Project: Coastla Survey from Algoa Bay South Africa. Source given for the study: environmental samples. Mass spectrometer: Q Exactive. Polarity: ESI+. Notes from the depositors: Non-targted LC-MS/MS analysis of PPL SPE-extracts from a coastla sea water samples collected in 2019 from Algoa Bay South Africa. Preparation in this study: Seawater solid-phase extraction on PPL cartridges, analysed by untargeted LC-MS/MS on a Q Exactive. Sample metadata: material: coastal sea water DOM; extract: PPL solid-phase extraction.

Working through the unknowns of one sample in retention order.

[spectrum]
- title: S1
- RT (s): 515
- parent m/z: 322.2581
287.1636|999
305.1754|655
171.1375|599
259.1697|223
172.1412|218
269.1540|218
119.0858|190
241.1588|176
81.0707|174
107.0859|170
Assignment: Ion C16H36NO5+, likely [M+NH4]+ of C16H32O5; structure open.

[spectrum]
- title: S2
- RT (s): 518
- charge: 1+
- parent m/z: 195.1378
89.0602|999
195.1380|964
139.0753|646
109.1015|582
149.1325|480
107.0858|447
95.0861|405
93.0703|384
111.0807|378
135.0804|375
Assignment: Ion C12H19O2+, likely [M+H]+ of C12H18O2; structure open.
Assigned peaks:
  195.1380 C12H19O2+ (precursor)
  149.1325 C11H17+
  139.0753 C8H11O2+
  135.0804 C9H11O+
  111.0807 C7H11O+
  109.1015 C8H13+
  107.0858 C8H11+
  95.0861 C7H11+
  93.0703 C7H9+

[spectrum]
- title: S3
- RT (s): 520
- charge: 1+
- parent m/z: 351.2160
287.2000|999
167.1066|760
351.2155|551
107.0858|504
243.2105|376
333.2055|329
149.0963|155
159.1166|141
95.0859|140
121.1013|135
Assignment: Ion C20H31O5+, likely [M+H]+ of C20H30O5; structure open.
Assigned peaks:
  351.2155 C20H31O5+ (precursor)
  243.2105 C18H27+
  167.1066 C10H15O2+
  159.1166 C12H15+
  149.0963 C10H13O+
  121.1013 C9H13+
  107.0858 C8H11+
  95.0859 C7H11+

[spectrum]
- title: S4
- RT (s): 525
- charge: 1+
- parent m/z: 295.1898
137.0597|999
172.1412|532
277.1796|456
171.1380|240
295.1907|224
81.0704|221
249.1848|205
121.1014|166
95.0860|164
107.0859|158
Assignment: Ion C17H27O4+, likely [M+H]+ of C17H26O4; structure open.
Assigned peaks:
  295.1907 C17H27O4+ (precursor)
  277.1796 C17H25O3+
  249.1848 C16H25O2+
  171.1380 C10H19O2+
  137.0597 C8H9O2+
  121.1014 C9H13+
  107.0859 C8H11+
  95.0860 C7H11+
  81.0704 C6H9+

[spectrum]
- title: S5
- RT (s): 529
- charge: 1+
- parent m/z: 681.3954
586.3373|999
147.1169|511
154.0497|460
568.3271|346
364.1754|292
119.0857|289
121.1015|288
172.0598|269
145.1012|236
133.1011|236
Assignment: Ion C35H57N2O11+, likely [M+NH4]+ of C35H53NO11; structure open.
Assigned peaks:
  586.3373 C33H48NO8+
  568.3271 C33H46NO7+
  364.1754 C19H26NO6+
  154.0497 C7H8NO3+
  147.1169 C11H15+
  145.1012 C11H13+
  133.1011 C10H13+
  121.1015 C9H13+
  119.0857 C9H11+

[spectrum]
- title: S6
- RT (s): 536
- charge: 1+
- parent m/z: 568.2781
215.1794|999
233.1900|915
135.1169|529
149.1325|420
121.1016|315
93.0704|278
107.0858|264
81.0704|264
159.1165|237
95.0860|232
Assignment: Tentatively the lipid SQMG 16:3 (C25H42O11S, [M+NH4]+).
Assigned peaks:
  233.1900 C16H25O+
  215.1794 C16H23+
  159.1165 C12H15+
  149.1325 C11H17+
  135.1169 C10H15+
  121.1016 C9H13+
  107.0858 C8H11+
  95.0860 C7H11+
  93.0704 C7H9+
  81.0704 C6H9+

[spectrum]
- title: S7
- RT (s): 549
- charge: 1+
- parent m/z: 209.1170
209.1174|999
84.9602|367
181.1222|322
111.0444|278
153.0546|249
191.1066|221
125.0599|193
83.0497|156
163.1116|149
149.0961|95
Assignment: Ion formula C12H17O3+; adduct and structure open.
Assigned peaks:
  209.1174 C12H17O3+ (precursor)
  191.1066 C12H15O2+
  181.1222 C11H17O2+
  163.1116 C11H15O+
  153.0546 C8H9O3+
  149.0961 C10H13O+
  125.0599 C7H9O2+
  111.0444 C6H7O2+
  83.0497 C5H7O+

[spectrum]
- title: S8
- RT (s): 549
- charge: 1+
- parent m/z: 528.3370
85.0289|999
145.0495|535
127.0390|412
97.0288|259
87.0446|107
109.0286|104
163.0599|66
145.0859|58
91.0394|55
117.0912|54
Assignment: [M+NH4]+ of C24H46O11; a weak lead is CCCCCCCCCCCCOC1OC(CO)C(OC2OC(CO)C(O)C(O)C2O)C(O)C1O or something close to it.
Possible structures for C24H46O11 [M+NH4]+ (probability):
  CCCCCCCCCCCCOC1OC(COC2OC(CO)C(O)C(O)C2O)C(O)C(O)C1O (0.06)
  CCCCCCCCCCCCOC1OC(CO)C(OC2OC(CO)C(O)C(O)C2O)C(O)C1O (0.04)
  something else (0.90)
Assigned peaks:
  163.0599 C6H11O5+
  145.0859 C7H13O3+
  145.0495 C6H9O4+
  127.0390 C6H7O3+
  117.0912 C6H13O2+
  109.0286 C6H5O2+
  97.0288 C5H5O2+
  91.0394 C3H7O3+
  87.0446 C4H7O2+
  85.0289 C4H5O2+

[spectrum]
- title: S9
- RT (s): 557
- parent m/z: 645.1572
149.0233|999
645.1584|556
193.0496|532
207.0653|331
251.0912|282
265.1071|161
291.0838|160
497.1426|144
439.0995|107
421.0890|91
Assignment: Low-mass fragments fit 149.0233 C8H5O3+. Commonly read as 149.0233 (phthalate), though other structures fit. Tentative formulas, best first: C32H30NaO13+ (93% of fragment height).

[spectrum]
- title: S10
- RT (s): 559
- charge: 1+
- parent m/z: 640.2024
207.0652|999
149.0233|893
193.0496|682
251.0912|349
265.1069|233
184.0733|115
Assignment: Tentative formulas, best first: C32H34NO13+ (94% of fragment height). If C32H34NO13+: main product ions: 265.1069 C14H17O5+, 251.0912 C13H15O5+, 207.0652 C11H11O4+, 193.0496 C10H9O4+, 149.0233 C8H5O3+.

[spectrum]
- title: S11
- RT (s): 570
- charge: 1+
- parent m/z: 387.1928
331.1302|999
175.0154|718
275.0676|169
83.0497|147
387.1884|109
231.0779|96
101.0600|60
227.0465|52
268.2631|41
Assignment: Ion formula probably C21H27N2O5+.
Assigned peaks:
  387.1884 C21H27N2O5+ (precursor)
  331.1302 C17H19N2O5+
  275.0676 C13H11N2O5+
  231.0779 C12H11N2O3+
  227.0465 C12H7N2O3+
  101.0600 C5H9O2+
  83.0497 C5H7O+

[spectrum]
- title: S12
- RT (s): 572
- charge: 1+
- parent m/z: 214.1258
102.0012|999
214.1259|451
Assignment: Likely Octhilinone, CCCCCCCCn1sccc1=O (C11H19NOS, [M+H]+). This scan alone may not settle the call.
Possible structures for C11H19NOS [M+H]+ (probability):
  Octhilinone, CCCCCCCCn1sccc1=O (0.88)
  something else (0.12)
Assigned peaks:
  214.1259 C11H20NOS+ (precursor)
  102.0012 C3H4NOS+

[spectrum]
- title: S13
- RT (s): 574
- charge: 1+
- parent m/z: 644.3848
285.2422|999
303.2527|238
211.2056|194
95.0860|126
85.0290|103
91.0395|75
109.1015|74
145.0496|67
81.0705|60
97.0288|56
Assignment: Ion formula probably C29H58NO14+.
Assigned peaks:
  303.2527 C17H35O4+
  285.2422 C17H33O3+
  211.2056 C14H27O+
  145.0496 C6H9O4+
  109.1015 C8H13+
  97.0288 C5H5O2+
  95.0860 C7H11+
  91.0395 C3H7O3+
  85.0290 C4H5O2+
  81.0705 C6H9+

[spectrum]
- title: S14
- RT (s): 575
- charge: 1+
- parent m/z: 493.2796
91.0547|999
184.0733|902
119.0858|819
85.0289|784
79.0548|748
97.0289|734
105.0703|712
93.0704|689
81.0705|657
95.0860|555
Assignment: Low-mass fragments fit 119.0858 C9H11+, 105.0703 C8H9+, 97.0289 C5H5O2+, 95.0860 C7H11+, 93.0704 C7H9+, 91.0547 C7H7+, 85.0289 C4H5O2+, 81.0705 C6H9+, 79.0548 C6H7+. Commonly read as 91.0547 (benzyl or tropylium), though other structures fit.

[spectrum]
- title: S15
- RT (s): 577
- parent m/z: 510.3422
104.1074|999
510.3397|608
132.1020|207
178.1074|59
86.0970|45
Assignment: Tentative formulas, best first: C28H48NO7+ (100% of fragment height). If C28H48NO7+: fragments: 178.1074 C7H16NO4+, 132.1020 C6H14NO2+, 104.1074 C5H14NO+, 86.0970 C5H12N+.

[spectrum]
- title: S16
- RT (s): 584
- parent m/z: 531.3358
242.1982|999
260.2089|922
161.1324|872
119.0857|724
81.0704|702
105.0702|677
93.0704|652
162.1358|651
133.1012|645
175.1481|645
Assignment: Ion formula probably C27H48NO9+. The selected precursor is its M+1 isotope peak.

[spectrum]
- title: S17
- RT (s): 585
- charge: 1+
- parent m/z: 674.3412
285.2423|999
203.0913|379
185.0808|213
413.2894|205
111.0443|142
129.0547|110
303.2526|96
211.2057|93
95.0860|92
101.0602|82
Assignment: Low-mass fragments fit 129.0547 C6H9O3+, 111.0443 C6H7O2+, 101.0602 C5H9O2+, 95.0860 C7H11+.

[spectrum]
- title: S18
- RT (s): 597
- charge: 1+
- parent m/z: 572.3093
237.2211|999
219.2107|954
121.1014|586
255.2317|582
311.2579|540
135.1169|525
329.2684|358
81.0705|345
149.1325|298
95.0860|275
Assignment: Probably SQMG 16:1, C25H46O11S, as [M+NH4]+.
Assigned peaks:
  329.2684 C19H37O4+
  311.2579 C19H35O3+
  255.2317 C16H31O2+
  237.2211 C16H29O+
  219.2107 C16H27+
  149.1325 C11H17+
  135.1169 C10H15+
  121.1014 C9H13+
  95.0860 C7H11+
  81.0705 C6H9+

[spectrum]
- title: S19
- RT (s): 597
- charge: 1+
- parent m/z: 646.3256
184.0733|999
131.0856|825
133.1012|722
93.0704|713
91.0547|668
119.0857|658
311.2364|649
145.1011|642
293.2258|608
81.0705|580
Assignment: Low-mass fragments fit 145.1011 C11H13+, 133.1012 C10H13+, 131.0856 C10H11+, 119.0857 C9H11+, 93.0704 C7H9+, 91.0547 C7H7+, 81.0705 C6H9+. Commonly read as 91.0547 (benzyl or tropylium), though other structures fit.

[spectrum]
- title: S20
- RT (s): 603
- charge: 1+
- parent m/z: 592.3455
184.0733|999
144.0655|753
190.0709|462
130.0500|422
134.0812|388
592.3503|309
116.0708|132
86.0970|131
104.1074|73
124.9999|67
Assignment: Tentative formulas, best first: C25H55NO12P+ (97% of fragment height); C30H51NNaO9+ (97% of fragment height). The first would be C25H54NO12P as [M+H]+. If C25H55NO12P+: assigned ions: 190.0709 C7H12NO5+, 184.0733 C5H15NO4P+, 144.0655 C6H10NO3+, 134.0812 C5H12NO3+, 130.0500 C5H8NO3+, 124.9999 C2H6O4P+, 116.0708 C5H10NO2+, 104.1074 C5H14NO+, 86.0970 C5H12N+.

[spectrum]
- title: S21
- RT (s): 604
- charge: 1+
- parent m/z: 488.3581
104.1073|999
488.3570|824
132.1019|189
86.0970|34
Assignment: [M+H]+ of C26H49NO7; probably CCCCCCC=CCCCCCCCC(=O)OCC(O)COC(OCC[N+](C)(C)C)C(=O)[O-] or a near isomer.
Possible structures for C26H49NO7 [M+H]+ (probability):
  CCCCCCC=CCCCCCCCC(=O)OCC(O)COC(OCC[N+](C)(C)C)C(=O)[O-] (0.77)
  something else (0.23)
Assigned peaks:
  488.3570 C26H50NO7+ (precursor)
  132.1019 C6H14NO2+
  104.1073 C5H14NO+

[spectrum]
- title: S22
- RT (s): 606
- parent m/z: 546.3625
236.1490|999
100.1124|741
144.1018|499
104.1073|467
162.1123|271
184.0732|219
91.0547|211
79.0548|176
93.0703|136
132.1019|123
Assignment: Tentative formulas, best first: C28H52NO9+ (93% of fragment height). If C28H52NO9+: peaks explained: 236.1490 C10H22NO5+, 162.1123 C7H16NO3+, 93.0703 C7H9+, 91.0547 C7H7+, 79.0548 C6H7+.

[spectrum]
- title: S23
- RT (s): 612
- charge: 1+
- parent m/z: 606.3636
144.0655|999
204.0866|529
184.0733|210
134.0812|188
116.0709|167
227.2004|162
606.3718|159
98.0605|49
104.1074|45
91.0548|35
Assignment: Tentative formulas, best first: C33H52NO9+ (100% of fragment height). If C33H52NO9+: assigned ions: 227.2004 C14H27O2+, 204.0866 C8H14NO5+.

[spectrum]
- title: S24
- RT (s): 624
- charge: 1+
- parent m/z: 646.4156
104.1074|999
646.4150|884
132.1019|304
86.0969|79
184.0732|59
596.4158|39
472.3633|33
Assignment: Low-mass fragments fit 132.1019 C6H14NO2+, 104.1074 C5H14NO+, 86.0969 C5H12N+. Commonly read as 104.1074 (choline), though other structures fit. Tentative formulas, best first: C33H60NO11+ (94% of fragment height).

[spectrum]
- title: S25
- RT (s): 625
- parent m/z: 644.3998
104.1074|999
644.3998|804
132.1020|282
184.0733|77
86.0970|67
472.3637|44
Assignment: Low-mass fragments fit 132.1020 C6H14NO2+, 104.1074 C5H14NO+, 86.0970 C5H12N+. Commonly read as 104.1074 (choline), though other structures fit. Tentative formulas, best first: C33H58NO11+ (96% of fragment height).

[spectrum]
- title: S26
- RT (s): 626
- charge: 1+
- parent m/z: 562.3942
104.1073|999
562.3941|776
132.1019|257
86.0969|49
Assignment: Tentative formulas, best first: C29H56NO9+ (94% of fragment height). If C29H56NO9+: assigned ions: 132.1019 C6H14NO2+, 104.1073 C5H14NO+, 86.0969 C5H12N+.

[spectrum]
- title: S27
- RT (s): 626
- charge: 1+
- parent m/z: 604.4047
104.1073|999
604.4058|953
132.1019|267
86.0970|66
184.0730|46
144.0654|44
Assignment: Ion formula C31H58NO10+; adduct and structure open. This scan alone may not settle the call.

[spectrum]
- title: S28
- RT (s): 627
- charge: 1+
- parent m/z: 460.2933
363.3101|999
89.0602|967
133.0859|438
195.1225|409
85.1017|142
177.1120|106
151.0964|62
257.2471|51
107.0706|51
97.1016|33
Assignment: Ion formula C20H46NO8S+; adduct and structure open. Likely class: Organic sulfuric acids and derivatives.
Assigned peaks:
  195.1225 C8H19O5+
  177.1120 C8H17O4+
  151.0964 C6H15O4+
  133.0859 C6H13O3+
  107.0706 C4H11O3+
  89.0602 C4H9O2+
  85.1017 C6H13+

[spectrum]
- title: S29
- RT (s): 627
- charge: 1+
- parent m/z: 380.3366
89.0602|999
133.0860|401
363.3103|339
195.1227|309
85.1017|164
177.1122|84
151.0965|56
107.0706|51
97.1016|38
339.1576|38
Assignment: [M+NH4]+ of C20H42O5; probably 3,6,9,12-Tetraoxatetracosan-1-ol, CCCCCCCCCCCCOCCOCCOCCOCCO or a near isomer. Likely class: Organooxygen compounds.
Possible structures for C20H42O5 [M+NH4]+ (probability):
  3,6,9,12-Tetraoxatetracosan-1-ol, CCCCCCCCCCCCOCCOCCOCCOCCO (0.83)
  2-[2-[2-[2-(3-methylundecoxy)ethoxy]ethoxy]ethoxy]ethanol, CCCCCCCCC(C)CCOCCOCCOCCOCCO (0.06)
  something else (0.11)
Assigned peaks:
  363.3103 C20H43O5+
  195.1227 C8H19O5+
  151.0965 C6H15O4+
  107.0706 C4H11O3+
  85.1017 C6H13+

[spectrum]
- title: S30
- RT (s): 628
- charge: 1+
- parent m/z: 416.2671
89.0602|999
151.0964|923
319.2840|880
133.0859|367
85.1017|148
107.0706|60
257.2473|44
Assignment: [M+NH4]+ of C18H38O7S; probably 2-[2-(2-dodecoxyethoxy)ethoxy]ethyl hydrogen sulfate, CCCCCCCCCCCCOCCOCCOCCOS(=O)(=O)O or a near isomer. Likely class: Organic sulfuric acids and derivatives.
Possible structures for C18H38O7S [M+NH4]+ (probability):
  2-[2-(2-dodecoxyethoxy)ethoxy]ethyl hydrogen sulfate, CCCCCCCCCCCCOCCOCCOCCOS(=O)(=O)O (0.70)
  something else (0.30)
Assigned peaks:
  319.2840 C18H39O4+
  257.2473 C16H33O2+
  151.0964 C6H15O4+
  133.0859 C6H13O3+
  107.0706 C4H11O3+
  89.0602 C4H9O2+
  85.1017 C6H13+

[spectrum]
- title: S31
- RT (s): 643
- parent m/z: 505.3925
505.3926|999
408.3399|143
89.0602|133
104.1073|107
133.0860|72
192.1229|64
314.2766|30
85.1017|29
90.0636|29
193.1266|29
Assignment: Low-mass fragments fit 133.0860 C6H13O3+, 104.1073 C5H14NO+, 89.0602 C4H9O2+, 85.1017 C6H13+. Commonly read as 133.0860 (polyethylene glycol unit), 104.1073 (choline), 89.0602 (polyethylene glycol unit), though other structures fit.

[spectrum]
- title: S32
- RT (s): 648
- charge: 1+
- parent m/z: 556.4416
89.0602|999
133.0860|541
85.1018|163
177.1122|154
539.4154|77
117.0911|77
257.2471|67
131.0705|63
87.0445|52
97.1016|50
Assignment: [M+NH4]+ of C28H58O9; a weak lead is Octaethylene glycol monododecyl ether, CCCCCCCCCCCCOCCOCCOCCOCCOCCOCCOCCOCCO or something close to it. Likely class: Organooxygen compounds.
Possible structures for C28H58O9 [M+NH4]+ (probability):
  Octaethylene glycol monododecyl ether, CCCCCCCCCCCCOCCOCCOCCOCCOCCOCCOCCOCCO (0.58)
  something else (0.42)
Assigned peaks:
  539.4154 C28H59O9+
  257.2471 C16H33O2+
  177.1122 C8H17O4+
  133.0860 C6H13O3+
  131.0705 C6H11O3+
  117.0911 C6H13O2+
  97.1016 C7H13+
  89.0602 C4H9O2+
  87.0445 C4H7O2+
  85.1018 C6H13+

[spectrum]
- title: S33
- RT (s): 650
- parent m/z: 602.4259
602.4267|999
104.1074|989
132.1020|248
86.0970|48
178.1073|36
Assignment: Low-mass fragments fit 132.1020 C6H14NO2+, 104.1074 C5H14NO+. Commonly read as 104.1074 (choline), though other structures fit. Tentative formulas, best first: C32H60NO9+ (97% of fragment height).

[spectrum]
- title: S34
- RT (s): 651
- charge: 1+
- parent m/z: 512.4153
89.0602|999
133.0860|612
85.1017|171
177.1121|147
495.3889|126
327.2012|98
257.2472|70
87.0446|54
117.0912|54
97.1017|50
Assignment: [M+NH4]+ of C26H54O8; probably Dodecylheptaglycol, CCCCCCCCCCCCOCCOCCOCCOCCOCCOCCOCCO or a near isomer. Likely class: Organooxygen compounds.
Possible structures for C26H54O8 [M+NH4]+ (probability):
  Dodecylheptaglycol, CCCCCCCCCCCCOCCOCCOCCOCCOCCOCCOCCO (0.70)
  something else (0.30)
Assigned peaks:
  495.3889 C26H55O8+
  327.2012 C14H31O8+
  257.2472 C16H33O2+
  177.1121 C8H17O4+
  133.0860 C6H13O3+
  117.0912 C6H13O2+
  97.1017 C7H13+
  89.0602 C4H9O2+
  87.0446 C4H7O2+
  85.1017 C6H13+
